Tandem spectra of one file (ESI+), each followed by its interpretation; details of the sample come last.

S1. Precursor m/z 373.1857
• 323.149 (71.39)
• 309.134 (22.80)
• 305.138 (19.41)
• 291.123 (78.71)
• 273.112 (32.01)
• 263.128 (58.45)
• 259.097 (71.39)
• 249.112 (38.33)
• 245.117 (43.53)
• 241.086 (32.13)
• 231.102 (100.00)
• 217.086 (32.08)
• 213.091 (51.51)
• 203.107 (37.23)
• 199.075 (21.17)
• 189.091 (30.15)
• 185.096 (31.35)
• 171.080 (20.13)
C18H29O8+; most likely C18H28O8 as [M+H]+. No structure assigned. (p = 0.75). RT = 7.5 min.
Fragment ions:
  m/z 323.149 C17H23O6+ (loss of CH6O2)
  m/z 309.134 C16H21O6+ (loss of C2H8O2)
  m/z 305.138 C17H21O5+ (loss of CH8O3)
  m/z 291.123 C16H19O5+ (loss of C2H10O3)
  m/z 273.112 C16H17O4+
  m/z 263.128 C15H19O4+
  m/z 259.097 C15H15O4+
  m/z 245.117 C15H17O3+
  m/z 241.086 C15H13O3+
  m/z 203.107 C13H15O2+
  m/z 199.075 C13H11O2+
  m/z 189.091 C12H13O2+
  m/z 185.096 C13H13O+
  m/z 171.080 C12H11O+

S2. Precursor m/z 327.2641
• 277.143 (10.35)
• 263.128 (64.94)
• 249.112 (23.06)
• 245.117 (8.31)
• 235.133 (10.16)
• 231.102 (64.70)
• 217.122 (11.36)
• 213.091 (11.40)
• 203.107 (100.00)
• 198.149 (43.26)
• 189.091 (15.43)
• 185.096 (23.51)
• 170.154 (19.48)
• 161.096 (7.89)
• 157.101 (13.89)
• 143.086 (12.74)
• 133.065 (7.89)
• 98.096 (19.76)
Best ion formula, uncertain: C18H35N2O3+. Some main peaks are unassigned, so the spectrum may be mixed. RT = 7.4 min

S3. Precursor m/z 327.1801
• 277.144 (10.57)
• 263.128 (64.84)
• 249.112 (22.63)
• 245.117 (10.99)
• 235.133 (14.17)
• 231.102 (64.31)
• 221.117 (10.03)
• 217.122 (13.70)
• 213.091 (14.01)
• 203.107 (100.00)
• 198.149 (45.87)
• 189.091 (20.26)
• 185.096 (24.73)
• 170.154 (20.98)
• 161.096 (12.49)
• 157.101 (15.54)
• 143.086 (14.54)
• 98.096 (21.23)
Best ion formula, uncertain: C17H27O6+. (p = 0.53). RT = 7.5 min.
Fragment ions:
  m/z 277.144 C16H21O4+ (loss of CH6O2)
  m/z 263.128 C15H19O4+ (loss of C2H8O2)
  m/z 249.112 C14H17O4+ (loss of C3H10O2)
  m/z 245.117 C15H17O3+ (loss of C2H10O3)
  m/z 235.133 C14H19O3+ (loss of C3H8O3)
  m/z 231.102 C14H15O3+ (loss of C3H12O3)
  m/z 221.117 C13H17O3+
  m/z 217.122 C14H17O2+
  m/z 213.091 C14H13O2+
  m/z 161.096 C11H13O+
  m/z 157.101 C12H13+
  m/z 143.086 C11H11+

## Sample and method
Source given for the study: environmental samples
Acquired on: Q Exactive
Run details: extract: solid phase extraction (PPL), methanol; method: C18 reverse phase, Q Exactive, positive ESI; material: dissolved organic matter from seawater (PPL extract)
Project: Lab ETNP 2017 and 2018
Keywords: DOM, marine metabolomes
Repository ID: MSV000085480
